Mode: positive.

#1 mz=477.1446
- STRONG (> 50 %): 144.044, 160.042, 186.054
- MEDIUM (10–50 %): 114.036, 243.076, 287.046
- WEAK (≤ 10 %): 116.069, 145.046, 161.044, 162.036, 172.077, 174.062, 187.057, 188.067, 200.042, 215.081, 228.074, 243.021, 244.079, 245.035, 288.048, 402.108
C21H25N4O7S+; most likely C21H24N4O7S as [M+H]+. No structure assigned. Likely class: Carboxylic acids and derivatives. It comes off at 3.9 min.
Assigned peaks: 114.036 C5H8NS+; 144.044 C9H6NO+; 160.042 C6H10NO2S+; 162.036 C9H8NS+; 228.074 C12H10N3O2+; 243.076 C13H11N2O3+; 245.035 C12H9N2O2S+; 287.046 C14H11N2O3S+ loss of C7H14N2O4; 402.108 C19H20N3O5S+ loss of C2H5NO2
Ranked candidates for C21H24N4O7S [M+H]+: Cc1onc(-c2ccccc2)c1C(=O)NC(C(=O)NCC(=O)O)C1NC(C(=O)O)C(C)(C)S1 (in silico), p=21%; other, p=79%

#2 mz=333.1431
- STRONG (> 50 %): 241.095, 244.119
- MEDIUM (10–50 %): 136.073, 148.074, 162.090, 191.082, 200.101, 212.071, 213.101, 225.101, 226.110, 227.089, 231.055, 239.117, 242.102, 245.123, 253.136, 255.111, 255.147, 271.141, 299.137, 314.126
Tentative composition C17H21N2O5+. Another ion of the same compound would help confirm this. It comes off at 4.0 min.
Assigned peaks: 148.074 C9H10NO+ loss of C8H11NO4; 162.090 C10H12NO+ loss of C7H9NO4; 213.101 C13H13N2O+ loss of C4H8O4; 225.101 C14H13N2O+ loss of C3H8O4; 226.110 C14H14N2O+•; 227.089 C11H15O5+ loss of C6H6N2; 239.117 C15H15N2O+ loss of C2H6O4; 241.095 C14H13N2O2+ loss of C3H8O3; 242.102 C11H16NO5+ loss of C6H5N; 244.119 C14H16N2O2+•; 255.111 C15H15N2O2+ loss of C2H6O3; 255.147 C16H19N2O+ loss of CH2O4; 271.141 C16H19N2O2+ loss of CH2O3; 314.126 C17H18N2O4+•

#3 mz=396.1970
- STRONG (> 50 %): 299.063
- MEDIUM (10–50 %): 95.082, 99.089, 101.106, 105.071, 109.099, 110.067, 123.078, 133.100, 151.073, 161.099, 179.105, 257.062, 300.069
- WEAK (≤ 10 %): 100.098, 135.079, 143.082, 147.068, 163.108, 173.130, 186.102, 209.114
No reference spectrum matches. No formula scored well. Low-mass fragments fit 133.100 C10H13+, 101.106 C5H13N2+. It comes off at 4.4 min.

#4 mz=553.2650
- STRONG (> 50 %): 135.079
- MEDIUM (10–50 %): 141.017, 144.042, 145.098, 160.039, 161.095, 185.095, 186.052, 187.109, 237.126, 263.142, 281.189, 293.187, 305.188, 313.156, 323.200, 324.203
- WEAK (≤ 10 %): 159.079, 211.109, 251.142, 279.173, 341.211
C28H41O11+; most likely C28H40O11 as [M+H]+. No structure assigned. Likely class: Steroids and steroid derivatives. It comes off at 4.1 min.
Assigned peaks: 135.079 C9H11O+; 141.017 C6H5O4+; 159.079 C11H11O+; 161.095 C11H13O+; 185.095 C13H13O+; 186.052 C8H10O5+•; 187.109 C13H15O+; 237.126 C17H17O+; 251.142 C18H19O+; 263.142 C19H19O+; 279.173 C20H23O+; 281.189 C20H25O+; 293.187 C21H25O+; 323.200 C22H27O2+
Ranked candidates for C28H40O11 [M+H]+: CC1CC2C(C(O)CC3(C)C2CCC3(O)C(O)COC2OC(C(=O)O)C(O)C(O)C2O)C2(C)C=CC(=O)C=C12 (in silico), p=16%; other, p=84%

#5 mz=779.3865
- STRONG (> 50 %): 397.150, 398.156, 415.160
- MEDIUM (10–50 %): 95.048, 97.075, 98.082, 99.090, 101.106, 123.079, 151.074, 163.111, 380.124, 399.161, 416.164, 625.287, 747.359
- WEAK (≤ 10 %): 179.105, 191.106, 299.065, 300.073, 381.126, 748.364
Likely COC1C=COC2(C)Oc3c(C)c(O)c4c(c3C2=O)C(=O)C(C=NN2CCN(C)CC2)=C(NC(=O)C(C)=CC=CC(C)C(O)C(C)C(O)C(C)C(O)C1C)C4=O (C41H54N4O11, [M+H]+). It comes off at 4.5 min.
Assigned peaks: 97.075 C5H9N2+; 101.106 C5H13N2+; 123.079 C8H11O+; 151.074 C9H11O2+; 163.111 C11H15O+; 179.105 C11H15O2+; 191.106 C12H15O2+; 299.065 C15H11N2O5+; 398.156 C22H24NO6+; 625.287 C34H43NO10+•; 747.359 C40H51N4O10+ loss of CH4O
Ranked candidates for C41H54N4O11 [M+H]+: COC1C=COC2(C)Oc3c(C)c(O)c4c(c3C2=O)C(=O)C(C=NN2CCN(C)CC2)=C(NC(=O)C(C)=CC=CC(C)C(O)C(C)C(O)C(C)C(O)C1C)C4=O, p=72%; other, p=28%

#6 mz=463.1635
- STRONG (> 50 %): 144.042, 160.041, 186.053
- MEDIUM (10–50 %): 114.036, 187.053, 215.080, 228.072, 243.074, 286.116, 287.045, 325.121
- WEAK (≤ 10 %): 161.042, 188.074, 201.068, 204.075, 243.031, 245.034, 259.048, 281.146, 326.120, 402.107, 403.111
Tentative composition C21H27N4O6S+. It comes off at 3.8 min.
Assigned peaks: 114.036 C5H8NS+; 160.041 C6H10NO2S+; 188.074 C8H14NO2S+; 204.075 C10H10N3O2+; 228.072 C9H12N2O5+•; 259.048 C8H11N4O4S+; 281.146 C9H21N4O6+ loss of C12H6S; 286.116 C15H16N3O3+ loss of C6H11NO3S; 287.045 C14H11N2O3S+ loss of C7H16N2O3; 325.121 C15H21N2O4S+ loss of C6H6N2O2; 326.120 C19H20NO2S+ loss of C2H7N3O4; 402.107 C19H20N3O5S+ loss of C2H7NO
Ranked candidates for C21H26N4O6S [M+H]+: Cc1onc(-c2ccccc2)c1C(=O)NC(C(=O)NCCO)C1NC(C(=O)O)C(C)(C)S1 (in silico), p=13%; other, p=87%

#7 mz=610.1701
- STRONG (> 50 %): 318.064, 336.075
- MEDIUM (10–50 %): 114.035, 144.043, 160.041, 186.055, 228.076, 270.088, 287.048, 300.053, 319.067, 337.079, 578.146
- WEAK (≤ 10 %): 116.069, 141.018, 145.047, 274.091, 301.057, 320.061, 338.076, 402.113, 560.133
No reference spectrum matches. No formula scored well. Low-mass fragments fit 141.018 C6H5O4+, 116.069 C5H10NO2+. It comes off at 4.2 min.

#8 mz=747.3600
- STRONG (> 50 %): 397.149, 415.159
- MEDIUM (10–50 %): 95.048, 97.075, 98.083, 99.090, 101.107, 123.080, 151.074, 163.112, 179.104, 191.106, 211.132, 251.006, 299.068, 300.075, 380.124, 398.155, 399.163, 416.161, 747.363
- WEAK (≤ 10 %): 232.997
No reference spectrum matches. No formula scored well. Low-mass fragments fit 163.112 C11H15O+, 123.080 C8H11O+, 101.107 C5H13N2+, 99.090 C5H11N2+. It comes off at 4.5 min.

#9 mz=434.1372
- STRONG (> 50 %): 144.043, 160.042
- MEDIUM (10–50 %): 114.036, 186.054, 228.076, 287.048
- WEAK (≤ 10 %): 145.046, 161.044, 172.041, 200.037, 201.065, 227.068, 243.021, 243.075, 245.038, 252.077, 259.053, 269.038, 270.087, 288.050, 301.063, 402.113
Tentatively COC(=O)C(NC(=O)c1c(-c2ccccc2)noc1C)C1NC(C(=O)O)C(C)(C)S1 or a related isomer (C20H23N3O6S, [M+H]+). Likely class: Carboxylic acids and derivatives. It comes off at 4.6 min.
Assigned peaks: 114.036 C5H8NS+; 144.043 C9H6NO+; 160.042 C6H10NO2S+; 172.041 C7H10NO2S+; 200.037 C8H10NO3S+; 228.076 C12H10N3O2+; 243.021 C12H7N2O2S+ loss of C8H17NO4; 243.075 C13H11N2O3+ loss of C7H13NO3S; 245.038 C12H9N2O2S+ loss of C8H15NO4; 287.048 C14H11N2O3S+ loss of C6H13NO3
Ranked candidates for C20H23N3O6S [M+H]+: COC(=O)C(NC(=O)c1c(-c2ccccc2)noc1C)C1NC(C(=O)O)C(C)(C)S1, p=27%; other, p=73%

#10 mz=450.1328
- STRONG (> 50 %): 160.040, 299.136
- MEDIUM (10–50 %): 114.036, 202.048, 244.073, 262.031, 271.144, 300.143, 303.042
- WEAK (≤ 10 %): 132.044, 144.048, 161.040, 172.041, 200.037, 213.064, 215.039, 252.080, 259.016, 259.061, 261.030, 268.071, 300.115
Ion formula C20H24N3O7S+; adduct and structure open. A better scan would help confirm this. It comes off at 4.2 min.

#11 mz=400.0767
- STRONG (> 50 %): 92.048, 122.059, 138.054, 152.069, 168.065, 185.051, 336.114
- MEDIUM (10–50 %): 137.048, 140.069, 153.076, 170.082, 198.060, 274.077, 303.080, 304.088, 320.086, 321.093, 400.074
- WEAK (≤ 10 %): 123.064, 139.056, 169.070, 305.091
Likely COc1ccnc(CS(=O)(=O)c2nc3ccc(OC(F)F)cc3[nH]2)c1OC (C16H15F2N3O5S, [M+H]+). Likely class: Benzimidazoles. It comes off at 4.1 min.
Assigned peaks: 92.048 C6H6N+; 122.059 C7H8NO+; 138.054 C7H8NO2+; 140.069 C7H10NO2+; 152.069 C8H10NO2+; 153.076 C8H11NO2+•; 185.051 C8H7F2N2O+; 198.060 C9H11FN2S+•; 321.093 C15H16FN3O2S+•; 336.114 C16H16F2N3O3+ loss of O2S; 400.074 precursor
Ranked candidates for C16H15F2N3O5S [M+H]+: COc1ccnc(CS(=O)(=O)c2nc3ccc(OC(F)F)cc3[nH]2)c1OC, p=80%; other, p=20%

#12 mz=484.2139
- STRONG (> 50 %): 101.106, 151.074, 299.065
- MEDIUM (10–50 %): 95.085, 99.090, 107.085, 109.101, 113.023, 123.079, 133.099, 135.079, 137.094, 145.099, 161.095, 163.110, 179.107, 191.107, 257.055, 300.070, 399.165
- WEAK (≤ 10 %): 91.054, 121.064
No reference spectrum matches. No formula scored well. Low-mass fragments fit 113.023 C5H5O3+, 109.101 C8H13+, 107.085 C8H11+, 101.106 C5H13N2+, 99.090 C5H11N2+, 95.085 C7H11+, 91.054 C7H7+. It comes off at 4.4 min.

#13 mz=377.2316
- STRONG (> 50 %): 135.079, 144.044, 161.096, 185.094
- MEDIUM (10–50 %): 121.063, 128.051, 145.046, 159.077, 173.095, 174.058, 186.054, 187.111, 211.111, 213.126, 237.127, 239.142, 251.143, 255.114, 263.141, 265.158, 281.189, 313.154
C22H33O5+; most likely C22H32O5 as [M+H]+. No structure assigned. It comes off at 4.1 min.
Assigned peaks: 121.063 C8H9O+; 135.079 C9H11O+; 161.096 C11H13O+; 173.095 C12H13O+; 185.094 C13H13O+ loss of C9H20O4; 187.111 C13H15O+ loss of C9H18O4; 213.126 C15H17O+ loss of C7H16O4; 263.141 C19H19O+ loss of C3H14O4; 265.158 C19H21O+ loss of C3H12O4; 281.189 C20H25O+ loss of C2H8O4
Ranked candidates for C22H32O5 [M+H]+: CC1CC2C(C(O)CC3(C)C2CCC3(O)C(O)CO)C2(C)C=CC(=O)C=C12, p=47%; CC1CC2C(C)CCC(O)(C(=O)CO)CCC(O)C2C2(C)C=CC(=O)C=C12, p=7%; other, p=46%

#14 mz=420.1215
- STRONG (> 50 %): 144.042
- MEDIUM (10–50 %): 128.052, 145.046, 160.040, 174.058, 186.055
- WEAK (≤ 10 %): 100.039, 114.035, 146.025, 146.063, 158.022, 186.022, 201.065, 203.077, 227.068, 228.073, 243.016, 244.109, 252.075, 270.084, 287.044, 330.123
Likely Cc1onc(-c2ccccc2)c1C(=O)NC(C(=O)O)C1NC(C(=O)O)C(C)(C)S1 (C19H21N3O6S, [M+H]+). Likely class: Carboxylic acids and derivatives. It comes off at 4.5 min.
Assigned peaks: 128.052 C6H10NS+; 144.042 C9H6NO+; 146.063 C6H12NOS+; 174.058 C7H12NO2S+
Ranked candidates for C19H21N3O6S [M+H]+: Cc1onc(-c2ccccc2)c1C(=O)NC(C(=O)O)C1NC(C(=O)O)C(C)(C)S1, p=84%; other, p=16%

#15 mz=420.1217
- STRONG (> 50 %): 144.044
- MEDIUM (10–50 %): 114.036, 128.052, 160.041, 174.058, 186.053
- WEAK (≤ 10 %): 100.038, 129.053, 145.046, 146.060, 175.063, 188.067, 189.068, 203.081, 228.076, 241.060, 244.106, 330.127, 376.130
Likely Cc1onc(-c2ccccc2)c1C(=O)NC(C(=O)O)C1NC(C(=O)O)C(C)(C)S1 (C19H21N3O6S, [M+H]+). Likely class: Carboxylic acids and derivatives. It comes off at 4.2 min.
Assigned peaks: 114.036 C5H8NS+; 128.052 C6H10NS+; 144.044 C9H6NO+; 160.041 C6H10NO2S+; 174.058 C7H12NO2S+; 203.081 C11H11N2O2+
Ranked candidates for C19H21N3O6S [M+H]+: Cc1onc(-c2ccccc2)c1C(=O)NC(C(=O)O)C1NC(C(=O)O)C(C)(C)S1, p=86%; other, p=14%

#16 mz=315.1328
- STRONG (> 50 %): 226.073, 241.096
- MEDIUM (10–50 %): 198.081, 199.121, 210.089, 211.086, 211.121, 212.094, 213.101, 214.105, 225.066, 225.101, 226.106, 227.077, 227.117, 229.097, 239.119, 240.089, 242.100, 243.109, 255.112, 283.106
C17H19N2O4+; most likely C17H18N2O4 as [M+H]+. No structure assigned. It comes off at 4.4 min.
Assigned peaks: 199.121 C13H15N2+ loss of C4H4O4; 210.089 C14H12NO+ loss of C3H7NO3; 211.086 C13H11N2O+ loss of C4H8O3; 211.121 C14H15N2+ loss of C3H4O4; 212.094 C13H12N2O+•; 213.101 C13H13N2O+ loss of C4H6O3; 225.066 C13H9N2O2+ loss of C4H10O2; 225.101 C14H13N2O+ loss of C3H6O3; 226.073 C13H10N2O2+•; 226.106 C11H16NO4+ loss of C6H3N; 227.117 C14H15N2O+ loss of C3H4O3; 229.097 C13H13N2O2+ loss of C4H6O2; 240.089 C14H12N2O2+•; 241.096 C14H13N2O2+ loss of C3H6O2; 255.112 C15H15N2O2+ loss of C2H4O2; 283.106 C16H15N2O3+ loss of CH4O

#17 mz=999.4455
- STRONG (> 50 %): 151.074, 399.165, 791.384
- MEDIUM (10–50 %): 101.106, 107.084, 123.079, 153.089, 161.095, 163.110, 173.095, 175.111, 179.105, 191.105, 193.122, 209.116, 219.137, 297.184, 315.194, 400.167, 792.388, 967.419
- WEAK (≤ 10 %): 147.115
Tentatively COC1C=COC2(C)Oc3c(C)c(O)c4c(O)c(c(C=NN5CCN(C)CC5)c(OC5OC(C(=O)O)C(O)C(O)C5O)c4c3C2=O)NC(=O)C(C)=CC=CC(C)C(O)C(C)C(O)C(C)C(OC(C)=O)C1C or a related isomer (C49H66N4O18, [M+H]+). Likely class: Naphthofurans. It comes off at 4.4 min.
Assigned peaks: 101.106 C5H13N2+; 107.084 C8H11+; 123.079 C8H11O+; 147.115 C11H15+; 151.074 C9H11O2+; 153.089 C9H13O2+; 161.095 C11H13O+; 163.110 C11H15O+; 173.095 C12H13O+; 175.111 C12H15O+; 179.105 C11H15O2+; 191.105 C12H15O2+; 193.122 C12H17O2+; 209.116 C12H17O3+; 219.137 C14H19O2+; 297.184 C20H25O2+; 315.194 C20H27O3+; 967.419 C48H63N4O17+ loss of CH4O
Ranked candidates for C49H66N4O18 [M+H]+: COC1C=COC2(C)Oc3c(C)c(O)c4c(OC5OC(C(=O)O)C(O)C(O)C5O)c(c(C=NN5CCN(C)CC5)c(O)c4c3C2=O)NC(=O)C(C)=CC=CC(C)C(O)C(C)C(O)C(C)C(OC(C)=O)C1C, p=10%; COC1C=COC2(C)Oc3c(C)c(OC4OC(C(=O)O)C(O)C(O)C4O)c4c(O)c(c(C=NN5CCN(C)CC5)c(O)c4c3C2=O)NC(=O)C(C)=CC=CC(C)C(O)C(C)C(O)C(C)C(OC(C)=O)C1C, p=4%; COC1C=COC2(C)Oc3c(C)c(O)c4c(O)c(c(C=NN5CCN(C)CC5)c(OC5OC(C(=O)O)C(O)C(O)C5O)c4c3C2=O)NC(=O)C(C)=CC=CC(C)C(O)C(C)C(O)C(C)C(OC(C)=O)C1C, p=3%; COC1C=COC2(C)Oc3c(C)c(O)c4c(O)c(c(C=NN5CCN(C)CC5)c(O)c4c3C2=O)NC(=O)C(C)=CC=CC(C)C(O)C(C)C(OC2OC(C(=O)O)C(O)C(O)C2O)C(C)C(OC(C)=O)C1C (in silico), p=3%; other, p=80%

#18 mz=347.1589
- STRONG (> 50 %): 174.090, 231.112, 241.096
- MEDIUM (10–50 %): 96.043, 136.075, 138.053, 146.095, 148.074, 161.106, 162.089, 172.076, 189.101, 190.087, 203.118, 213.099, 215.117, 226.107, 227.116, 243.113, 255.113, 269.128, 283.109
Tentative composition C18H23N2O5+. It comes off at 4.4 min.
Assigned peaks: 96.043 C5H6NO+; 136.075 C8H10NO+; 146.095 C10H12N+; 148.074 C9H10NO+ loss of C9H13NO4; 161.106 C10H13N2+ loss of C8H10O5; 162.089 C10H12NO+ loss of C8H11NO4; 174.090 C11H12NO+ loss of C7H11NO4; 189.101 C11H13N2O+ loss of C7H10O4; 203.118 C12H15N2O+ loss of C6H8O4; 213.099 C10H15NO4+•; 215.117 C13H15N2O+ loss of C5H8O4; 226.107 C11H16NO4+ loss of C7H7NO; 227.116 C14H15N2O+ loss of C4H8O4; 231.112 C13H15N2O2+ loss of C5H8O3; 241.096 C14H13N2O2+ loss of C4H10O3; 243.113 C14H15N2O2+ loss of C4H8O3; 255.113 C15H15N2O2+ loss of C3H8O3; 269.128 C16H17N2O2+ loss of C2H6O3

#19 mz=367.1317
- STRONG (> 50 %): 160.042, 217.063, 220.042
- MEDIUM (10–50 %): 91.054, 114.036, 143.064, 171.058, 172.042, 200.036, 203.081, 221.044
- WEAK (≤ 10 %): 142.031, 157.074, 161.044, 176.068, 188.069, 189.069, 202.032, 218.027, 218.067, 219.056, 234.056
C17H23N2O5S+; most likely C17H22N2O5S as [M+H]+. No structure assigned. It comes off at 4.1 min.
Assigned peaks: 91.054 C7H7+; 114.036 C5H8NS+; 142.031 C6H8NOS+; 143.064 C6H11N2S+; 160.042 C6H10NO2S+; 171.058 C7H11N2OS+ loss of C10H12O4; 172.042 C7H10NO2S+ loss of C10H13NO3; 176.068 C10H10NO2+ loss of C7H13NO3S; 188.069 C11H10NO2+ loss of C6H13NO3S; 189.069 C15H9+ loss of C2H14N2O5S; 200.036 C8H10NO3S+ loss of C9H13NO2; 202.032 C11H8NOS+ loss of C6H15NO4; 203.081 C11H11N2O2+ loss of C6H12O3S; 219.056 C11H11N2OS+ loss of C6H12O4; 220.042 C11H10NO2S+ loss of C6H13NO3; 234.056 C12H12NO2S+ loss of C5H11NO3
Ranked candidates for C17H22N2O5S [M+H]+: COC(=O)C(NC(=O)Cc1ccccc1)C1NC(C(=O)O)C(C)(C)S1, p=47%; other, p=53%

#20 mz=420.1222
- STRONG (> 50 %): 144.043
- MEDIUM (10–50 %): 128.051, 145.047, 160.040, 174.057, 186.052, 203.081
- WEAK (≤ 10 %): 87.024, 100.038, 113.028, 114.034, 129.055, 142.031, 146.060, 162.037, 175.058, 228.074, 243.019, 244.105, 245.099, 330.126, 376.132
Likely Cc1onc(-c2ccccc2)c1C(=O)NC(C(=O)O)C1NC(C(=O)O)C(C)(C)S1 (C19H21N3O6S, [M+H]+). It comes off at 4.4 min.
Assigned peaks: 100.038 C4H6NO2+; 142.031 C6H8NOS+; 144.043 C9H6NO+; 146.060 C9H8NO+; 174.057 C7H12NO2S+; 186.052 C3H12N3O4S+; 203.081 C11H11N2O2+; 244.105 C13H14N3O2+ loss of C6H8O4S; 330.126 C17H20N3O2S+ loss of C2H2O4
Ranked candidates for C19H21N3O6S [M+H]+: Cc1onc(-c2ccccc2)c1C(=O)NC(C(=O)O)C1NC(C(=O)O)C(C)(C)S1, p=85%; other, p=15%

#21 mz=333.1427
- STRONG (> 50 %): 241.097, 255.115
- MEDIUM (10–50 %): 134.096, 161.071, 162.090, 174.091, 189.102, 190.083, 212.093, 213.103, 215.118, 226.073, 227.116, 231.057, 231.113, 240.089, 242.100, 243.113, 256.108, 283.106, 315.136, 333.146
Tentative composition C17H21N2O5+. Another ion of the same compound would help confirm this. It comes off at 4.0 min.
Assigned peaks: 134.096 C9H12N+ loss of C8H9NO5; 161.071 C9H9N2O+ loss of C8H12O4; 162.090 C10H12NO+ loss of C7H9NO4; 174.091 C11H12NO+ loss of C6H9NO4; 189.102 C11H13N2O+ loss of C6H8O4; 212.093 C13H12N2O+•; 226.073 C13H10N2O2+•; 227.116 C14H15N2O+ loss of C3H6O4; 240.089 C14H12N2O2+•; 241.097 C14H13N2O2+ loss of C3H8O3; 243.113 C14H15N2O2+ loss of C3H6O3; 256.108 C16H16O3+•; 283.106 C16H15N2O3+ loss of CH6O2; 333.146 precursor

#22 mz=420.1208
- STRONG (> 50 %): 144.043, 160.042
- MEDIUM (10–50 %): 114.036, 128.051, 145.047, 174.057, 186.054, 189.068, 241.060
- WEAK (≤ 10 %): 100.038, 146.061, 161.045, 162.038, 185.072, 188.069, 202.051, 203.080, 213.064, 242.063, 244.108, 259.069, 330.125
Likely Cc1onc(-c2ccccc2)c1C(=O)NC(C(=O)O)C1NC(C(=O)O)C(C)(C)S1 (C19H21N3O6S, [M+H]+). Likely class: Carboxylic acids and derivatives. It comes off at 4.2 min.
Assigned peaks: 114.036 C5H8NS+; 128.051 C6H10NS+; 144.043 C9H6NO+; 160.042 C6H10NO2S+; 174.057 C7H12NO2S+; 188.069 C11H10NO2+; 202.051 C8H12NO3S+; 203.080 C11H11N2O2+; 213.064 C12H9N2O2+; 241.060 C13H9N2O3+ loss of C6H13NO3S; 259.069 C13H11N2O4+ loss of C6H11NO2S; 330.125 C17H20N3O2S+ loss of C2H2O4
Ranked candidates for C19H21N3O6S [M+H]+: Cc1onc(-c2ccccc2)c1C(=O)NC(C(=O)O)C1NC(C(=O)O)C(C)(C)S1, p=83%; other, p=17%

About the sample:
Sample origin: Homo sapiens
Mass spectrometer: maXis
Study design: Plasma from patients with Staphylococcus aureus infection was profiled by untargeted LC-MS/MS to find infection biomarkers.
Material: plasma
Study: S aureus infection biomarkers
Accession: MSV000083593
